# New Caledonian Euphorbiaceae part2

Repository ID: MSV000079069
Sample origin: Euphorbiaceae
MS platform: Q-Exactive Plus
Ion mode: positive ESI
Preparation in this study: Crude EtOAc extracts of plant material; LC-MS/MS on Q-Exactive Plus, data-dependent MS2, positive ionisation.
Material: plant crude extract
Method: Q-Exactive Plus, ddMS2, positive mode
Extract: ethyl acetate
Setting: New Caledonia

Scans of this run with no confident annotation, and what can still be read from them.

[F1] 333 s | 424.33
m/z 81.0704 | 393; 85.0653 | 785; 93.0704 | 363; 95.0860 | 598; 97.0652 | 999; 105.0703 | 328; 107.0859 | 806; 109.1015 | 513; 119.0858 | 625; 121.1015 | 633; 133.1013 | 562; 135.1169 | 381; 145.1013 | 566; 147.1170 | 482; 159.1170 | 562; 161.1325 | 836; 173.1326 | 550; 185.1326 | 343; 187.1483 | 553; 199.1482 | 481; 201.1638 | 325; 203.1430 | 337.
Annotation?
Tentative composition C29H43O2+. The selected precursor is its M+1 isotope peak. Estimated probability 0.75.

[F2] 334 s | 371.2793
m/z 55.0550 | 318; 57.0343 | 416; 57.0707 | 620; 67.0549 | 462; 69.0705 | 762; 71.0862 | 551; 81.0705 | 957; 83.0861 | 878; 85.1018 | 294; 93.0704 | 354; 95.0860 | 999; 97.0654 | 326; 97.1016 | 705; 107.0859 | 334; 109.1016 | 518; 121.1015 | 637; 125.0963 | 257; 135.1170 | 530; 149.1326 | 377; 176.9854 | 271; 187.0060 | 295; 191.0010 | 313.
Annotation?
Low-mass fragments fit 149.1326 C11H17+, 125.0963 C8H13O+, 109.1016 C8H13+, 107.0859 C8H11+, 97.1016 C7H13+, 97.0654 C6H9O+, 95.0860 C7H11+, 93.0704 C7H9+, 85.1018 C6H13+, 83.0861 C6H11+, 81.0705 C6H9+, 71.0862 C5H11+, 69.0705 C5H9+, 67.0549 C5H7+, 57.0707 C4H9+, 57.0343 C3H5O+, 55.0550 C4H7+. No formula scored well. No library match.

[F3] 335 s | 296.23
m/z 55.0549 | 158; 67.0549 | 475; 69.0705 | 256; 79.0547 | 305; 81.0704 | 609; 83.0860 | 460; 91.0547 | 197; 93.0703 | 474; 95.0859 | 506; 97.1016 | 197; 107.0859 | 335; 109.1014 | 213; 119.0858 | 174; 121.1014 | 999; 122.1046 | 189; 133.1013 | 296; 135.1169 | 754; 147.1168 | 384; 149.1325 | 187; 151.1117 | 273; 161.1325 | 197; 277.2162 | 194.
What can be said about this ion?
The ion is C18H31O3+. The selected precursor is its M+1 isotope peak. Estimated probability 0.98.

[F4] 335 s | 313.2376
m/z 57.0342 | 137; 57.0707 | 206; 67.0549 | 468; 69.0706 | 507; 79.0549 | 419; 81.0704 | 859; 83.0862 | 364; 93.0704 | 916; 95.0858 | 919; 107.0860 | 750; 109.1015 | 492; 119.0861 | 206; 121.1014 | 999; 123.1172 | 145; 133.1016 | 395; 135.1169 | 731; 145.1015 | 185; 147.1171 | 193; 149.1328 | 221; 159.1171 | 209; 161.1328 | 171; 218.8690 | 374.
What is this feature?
Low-mass fragments fit 149.1328 C11H17+, 109.1015 C8H13+, 107.0860 C8H11+, 95.0858 C7H11+, 93.0704 C7H9+, 83.0862 C6H11+, 81.0704 C6H9+, 79.0549 C6H7+, 69.0706 C5H9+, 67.0549 C5H7+, 57.0707 C4H9+, 57.0342 C3H5O+. No formula scored well. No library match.

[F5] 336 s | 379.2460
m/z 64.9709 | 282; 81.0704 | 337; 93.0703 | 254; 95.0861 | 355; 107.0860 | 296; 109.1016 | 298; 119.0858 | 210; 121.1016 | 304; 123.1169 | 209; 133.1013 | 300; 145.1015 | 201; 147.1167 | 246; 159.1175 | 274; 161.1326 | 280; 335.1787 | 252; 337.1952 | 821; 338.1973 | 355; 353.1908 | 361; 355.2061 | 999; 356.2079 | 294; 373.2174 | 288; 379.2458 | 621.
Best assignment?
Low-mass fragments fit 161.1326 C12H17+, 159.1175 C12H15+, 119.0858 C9H11+, 109.1016 C8H13+, 107.0860 C8H11+, 95.0861 C7H11+, 93.0703 C7H9+, 81.0704 C6H9+. No formula scored well. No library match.

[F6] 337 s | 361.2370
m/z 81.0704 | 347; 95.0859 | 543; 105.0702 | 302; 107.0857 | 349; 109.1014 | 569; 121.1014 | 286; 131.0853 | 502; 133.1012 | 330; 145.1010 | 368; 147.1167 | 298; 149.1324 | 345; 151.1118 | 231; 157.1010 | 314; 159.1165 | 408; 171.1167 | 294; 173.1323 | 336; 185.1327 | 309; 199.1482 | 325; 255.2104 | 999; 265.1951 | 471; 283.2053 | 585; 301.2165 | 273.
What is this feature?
Low-mass fragments fit 173.1323 C13H17+, 171.1167 C13H15+, 159.1165 C12H15+, 157.1010 C12H13+, 149.1324 C11H17+, 131.0853 C10H11+, 109.1014 C8H13+, 107.0857 C8H11+, 105.0702 C8H9+, 95.0859 C7H11+, 81.0704 C6H9+. No formula scored well. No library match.

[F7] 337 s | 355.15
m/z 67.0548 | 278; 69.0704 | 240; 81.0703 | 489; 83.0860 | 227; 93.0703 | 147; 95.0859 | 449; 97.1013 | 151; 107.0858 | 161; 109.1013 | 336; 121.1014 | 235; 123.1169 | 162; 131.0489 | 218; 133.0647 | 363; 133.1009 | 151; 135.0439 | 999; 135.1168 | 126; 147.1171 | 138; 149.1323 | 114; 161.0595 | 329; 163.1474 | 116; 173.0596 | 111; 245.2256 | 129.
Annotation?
Low-mass fragments fit 149.1323 C11H17+, 109.1013 C8H13+, 107.0858 C8H11+, 97.1013 C7H13+, 95.0859 C7H11+, 93.0703 C7H9+, 83.0860 C6H11+, 81.0703 C6H9+, 69.0704 C5H9+, 67.0548 C5H7+. No formula scored well. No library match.

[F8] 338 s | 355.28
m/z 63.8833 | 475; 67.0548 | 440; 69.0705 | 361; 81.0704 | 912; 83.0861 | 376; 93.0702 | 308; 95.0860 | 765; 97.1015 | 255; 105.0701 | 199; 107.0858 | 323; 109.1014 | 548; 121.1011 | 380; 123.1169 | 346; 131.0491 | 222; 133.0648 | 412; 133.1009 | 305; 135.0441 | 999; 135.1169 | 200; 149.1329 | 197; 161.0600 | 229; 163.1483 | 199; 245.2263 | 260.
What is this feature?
Low-mass fragments fit 149.1329 C11H17+, 109.1014 C8H13+, 107.0858 C8H11+, 105.0701 C8H9+, 97.1015 C7H13+, 95.0860 C7H11+, 93.0702 C7H9+, 83.0861 C6H11+, 81.0704 C6H9+, 69.0705 C5H9+, 67.0548 C5H7+. No formula scored well. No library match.

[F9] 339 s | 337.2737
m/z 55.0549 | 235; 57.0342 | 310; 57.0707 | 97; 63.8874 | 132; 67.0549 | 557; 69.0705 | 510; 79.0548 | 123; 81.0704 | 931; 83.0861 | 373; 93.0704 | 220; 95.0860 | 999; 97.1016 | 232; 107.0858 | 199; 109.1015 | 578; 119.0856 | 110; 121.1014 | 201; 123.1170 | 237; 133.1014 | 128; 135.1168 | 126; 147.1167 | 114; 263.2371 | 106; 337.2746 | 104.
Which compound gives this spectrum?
Low-mass fragments fit 119.0856 C9H11+, 109.1015 C8H13+, 107.0858 C8H11+, 97.1016 C7H13+, 95.0860 C7H11+, 93.0704 C7H9+, 83.0861 C6H11+, 81.0704 C6H9+, 79.0548 C6H7+, 69.0705 C5H9+, 67.0549 C5H7+, 57.0707 C4H9+, 57.0342 C3H5O+, 55.0549 C4H7+. No formula scored well. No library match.

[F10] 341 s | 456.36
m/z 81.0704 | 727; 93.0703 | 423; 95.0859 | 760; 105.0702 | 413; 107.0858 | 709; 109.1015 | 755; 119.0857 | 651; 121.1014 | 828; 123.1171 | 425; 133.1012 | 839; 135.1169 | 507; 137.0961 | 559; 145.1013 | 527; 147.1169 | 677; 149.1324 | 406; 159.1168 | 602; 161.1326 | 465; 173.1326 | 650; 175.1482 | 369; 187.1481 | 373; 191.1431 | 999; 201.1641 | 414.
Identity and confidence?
Low-mass fragments fit 173.1326 C13H17+, 161.1326 C12H17+, 159.1168 C12H15+, 149.1324 C11H17+, 119.0857 C9H11+, 109.1015 C8H13+, 107.0858 C8H11+, 105.0702 C8H9+, 95.0859 C7H11+, 93.0703 C7H9+, 81.0704 C6H9+. No formula scored well. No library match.

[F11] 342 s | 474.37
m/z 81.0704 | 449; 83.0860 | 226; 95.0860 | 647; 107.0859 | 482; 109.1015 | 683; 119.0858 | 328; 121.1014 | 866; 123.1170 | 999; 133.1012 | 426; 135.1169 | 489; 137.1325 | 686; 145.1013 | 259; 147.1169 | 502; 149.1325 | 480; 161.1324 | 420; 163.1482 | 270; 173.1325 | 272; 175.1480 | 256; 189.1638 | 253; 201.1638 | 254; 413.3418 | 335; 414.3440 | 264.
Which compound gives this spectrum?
Low-mass fragments fit 173.1325 C13H17+, 163.1482 C12H19+, 161.1324 C12H17+, 149.1325 C11H17+, 137.1325 C10H17+, 119.0858 C9H11+, 109.1015 C8H13+, 107.0859 C8H11+, 95.0860 C7H11+, 83.0860 C6H11+, 81.0704 C6H9+. No formula scored well. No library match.

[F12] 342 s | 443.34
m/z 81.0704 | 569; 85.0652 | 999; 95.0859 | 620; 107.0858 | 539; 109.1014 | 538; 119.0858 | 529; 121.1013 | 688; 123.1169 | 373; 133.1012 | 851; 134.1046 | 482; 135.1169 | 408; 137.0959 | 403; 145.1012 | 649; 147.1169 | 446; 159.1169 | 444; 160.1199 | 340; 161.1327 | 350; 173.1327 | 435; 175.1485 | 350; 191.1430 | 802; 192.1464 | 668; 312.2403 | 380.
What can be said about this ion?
Low-mass fragments fit 173.1327 C13H17+, 161.1327 C12H17+, 159.1169 C12H15+, 119.0858 C9H11+, 109.1014 C8H13+, 107.0858 C8H11+, 95.0859 C7H11+, 85.0652 C5H9O+, 81.0704 C6H9+. No formula scored well. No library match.

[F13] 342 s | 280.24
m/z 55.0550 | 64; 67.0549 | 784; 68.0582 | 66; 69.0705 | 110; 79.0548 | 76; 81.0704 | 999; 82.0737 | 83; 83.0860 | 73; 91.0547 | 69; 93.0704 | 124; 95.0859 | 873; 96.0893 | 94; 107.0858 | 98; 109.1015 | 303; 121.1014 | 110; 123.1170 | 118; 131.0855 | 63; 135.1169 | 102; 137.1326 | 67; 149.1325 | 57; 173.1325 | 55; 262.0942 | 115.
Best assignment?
Low-mass fragments fit 149.1325 C11H17+, 137.1326 C10H17+, 109.1015 C8H13+, 107.0858 C8H11+, 95.0859 C7H11+, 93.0704 C7H9+, 91.0547 C7H7+, 83.0860 C6H11+, 81.0704 C6H9+, 79.0548 C6H7+, 69.0705 C5H9+, 67.0549 C5H7+, 55.0550 C4H7+. No formula scored well. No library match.

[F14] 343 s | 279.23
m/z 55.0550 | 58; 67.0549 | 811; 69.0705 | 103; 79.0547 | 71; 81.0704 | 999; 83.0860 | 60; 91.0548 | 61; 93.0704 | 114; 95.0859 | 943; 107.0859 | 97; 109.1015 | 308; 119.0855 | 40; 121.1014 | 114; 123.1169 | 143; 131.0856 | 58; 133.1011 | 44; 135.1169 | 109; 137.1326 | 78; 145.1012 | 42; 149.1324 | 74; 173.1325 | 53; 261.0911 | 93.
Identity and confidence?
Low-mass fragments fit 149.1324 C11H17+, 137.1326 C10H17+, 83.0860 C6H11+, 79.0547 C6H7+, 69.0705 C5H9+, 67.0549 C5H7+, 55.0550 C4H7+. No formula scored well. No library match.

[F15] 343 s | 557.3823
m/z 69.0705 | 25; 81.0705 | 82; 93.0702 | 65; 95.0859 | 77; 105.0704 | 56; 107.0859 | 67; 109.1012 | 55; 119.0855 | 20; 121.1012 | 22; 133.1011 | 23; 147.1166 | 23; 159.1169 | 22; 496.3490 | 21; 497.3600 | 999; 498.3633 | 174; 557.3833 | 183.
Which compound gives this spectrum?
Low-mass fragments fit 109.1012 C8H13+, 107.0859 C8H11+, 105.0704 C8H9+, 95.0859 C7H11+, 93.0702 C7H9+, 81.0705 C6H9+. No formula scored well. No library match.

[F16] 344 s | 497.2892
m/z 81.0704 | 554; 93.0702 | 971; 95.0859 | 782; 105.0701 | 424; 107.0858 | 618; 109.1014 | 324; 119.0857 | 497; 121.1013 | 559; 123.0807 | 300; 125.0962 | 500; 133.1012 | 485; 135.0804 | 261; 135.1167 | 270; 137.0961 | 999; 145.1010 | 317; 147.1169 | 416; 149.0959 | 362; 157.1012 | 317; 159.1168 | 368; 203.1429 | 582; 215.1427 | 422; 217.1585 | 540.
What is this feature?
Low-mass fragments fit 159.1168 C12H15+, 157.1012 C12H13+, 123.0807 C8H11O+, 119.0857 C9H11+, 109.1014 C8H13+, 107.0858 C8H11+, 105.0701 C8H9+, 95.0859 C7H11+, 93.0702 C7H9+, 81.0704 C6H9+. No formula scored well. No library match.

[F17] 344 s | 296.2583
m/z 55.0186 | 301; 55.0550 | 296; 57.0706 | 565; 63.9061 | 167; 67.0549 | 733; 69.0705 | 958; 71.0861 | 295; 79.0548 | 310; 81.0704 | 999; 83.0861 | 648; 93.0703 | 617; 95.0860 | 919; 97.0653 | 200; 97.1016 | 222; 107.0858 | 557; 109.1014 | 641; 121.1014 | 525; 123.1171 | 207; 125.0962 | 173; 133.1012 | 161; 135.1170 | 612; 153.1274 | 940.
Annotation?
Low-mass fragments fit 109.1014 C8H13+, 107.0858 C8H11+, 97.1016 C7H13+, 97.0653 C6H9O+, 95.0860 C7H11+, 93.0703 C7H9+, 83.0861 C6H11+, 81.0704 C6H9+, 79.0548 C6H7+, 71.0861 C5H11+, 69.0705 C5H9+, 67.0549 C5H7+, 57.0706 C4H9+, 55.0550 C4H7+, 55.0186 C3H3O+. No formula scored well. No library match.

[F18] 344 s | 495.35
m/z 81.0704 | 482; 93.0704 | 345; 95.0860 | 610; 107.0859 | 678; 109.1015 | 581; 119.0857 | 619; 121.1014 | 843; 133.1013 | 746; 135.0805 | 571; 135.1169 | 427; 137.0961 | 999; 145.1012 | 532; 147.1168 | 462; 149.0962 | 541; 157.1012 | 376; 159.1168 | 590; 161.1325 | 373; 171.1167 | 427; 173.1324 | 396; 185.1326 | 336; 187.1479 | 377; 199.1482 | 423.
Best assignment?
Low-mass fragments fit 173.1324 C13H17+, 171.1167 C13H15+, 161.1325 C12H17+, 159.1168 C12H15+, 157.1012 C12H13+, 119.0857 C9H11+, 109.1015 C8H13+, 107.0859 C8H11+, 95.0860 C7H11+, 93.0704 C7H9+, 81.0704 C6H9+. No formula scored well. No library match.

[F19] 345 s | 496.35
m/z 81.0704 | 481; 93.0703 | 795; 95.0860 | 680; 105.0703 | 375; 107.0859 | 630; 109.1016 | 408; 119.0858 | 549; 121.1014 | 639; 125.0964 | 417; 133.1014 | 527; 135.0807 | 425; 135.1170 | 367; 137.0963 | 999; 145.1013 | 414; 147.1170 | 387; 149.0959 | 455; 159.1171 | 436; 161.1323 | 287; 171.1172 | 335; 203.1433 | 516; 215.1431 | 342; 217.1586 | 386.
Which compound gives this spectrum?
Tentative composition C32H47O4+. The selected precursor is its M+1 isotope peak. Estimated probability 0.80.

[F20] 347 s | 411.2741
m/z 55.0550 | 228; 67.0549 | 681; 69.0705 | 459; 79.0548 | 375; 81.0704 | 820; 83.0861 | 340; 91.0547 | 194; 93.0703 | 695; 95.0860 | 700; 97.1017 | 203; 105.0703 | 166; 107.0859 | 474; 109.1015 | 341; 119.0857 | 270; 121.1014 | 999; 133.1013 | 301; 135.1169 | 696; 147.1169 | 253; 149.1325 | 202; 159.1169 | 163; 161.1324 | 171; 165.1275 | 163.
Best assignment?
Low-mass fragments fit 161.1324 C12H17+, 159.1169 C12H15+, 149.1325 C11H17+, 119.0857 C9H11+, 109.1015 C8H13+, 107.0859 C8H11+, 105.0703 C8H9+, 97.1017 C7H13+, 95.0860 C7H11+, 93.0703 C7H9+, 91.0547 C7H7+, 83.0861 C6H11+, 81.0704 C6H9+, 79.0548 C6H7+, 69.0705 C5H9+, 67.0549 C5H7+, 55.0550 C4H7+. Often a marker: 91.0547 (benzyl or tropylium); isomers are possible. No formula scored well. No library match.

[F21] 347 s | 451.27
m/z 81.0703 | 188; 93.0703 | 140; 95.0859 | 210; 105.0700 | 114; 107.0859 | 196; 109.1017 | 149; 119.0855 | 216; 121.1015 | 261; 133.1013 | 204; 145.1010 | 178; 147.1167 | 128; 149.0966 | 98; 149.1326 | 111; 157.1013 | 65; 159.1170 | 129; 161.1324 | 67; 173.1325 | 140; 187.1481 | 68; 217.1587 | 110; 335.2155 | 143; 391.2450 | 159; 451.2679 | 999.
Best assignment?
Low-mass fragments fit 173.1325 C13H17+, 161.1324 C12H17+, 159.1170 C12H15+, 157.1013 C12H13+, 149.1326 C11H17+, 149.0966 C10H13O+, 119.0855 C9H11+, 109.1017 C8H13+, 107.0859 C8H11+, 105.0700 C8H9+, 95.0859 C7H11+, 93.0703 C7H9+, 81.0703 C6H9+. No formula scored well. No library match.

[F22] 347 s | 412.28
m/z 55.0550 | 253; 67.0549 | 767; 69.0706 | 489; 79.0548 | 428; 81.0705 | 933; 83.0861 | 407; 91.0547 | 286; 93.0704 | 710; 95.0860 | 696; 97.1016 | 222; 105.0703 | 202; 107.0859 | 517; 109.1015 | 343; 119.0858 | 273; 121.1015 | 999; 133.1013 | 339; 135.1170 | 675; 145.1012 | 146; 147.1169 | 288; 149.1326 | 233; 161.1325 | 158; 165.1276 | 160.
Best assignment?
Tentative composition C23H39O6+. The selected precursor is its M+1 isotope peak. Estimated probability 0.68.
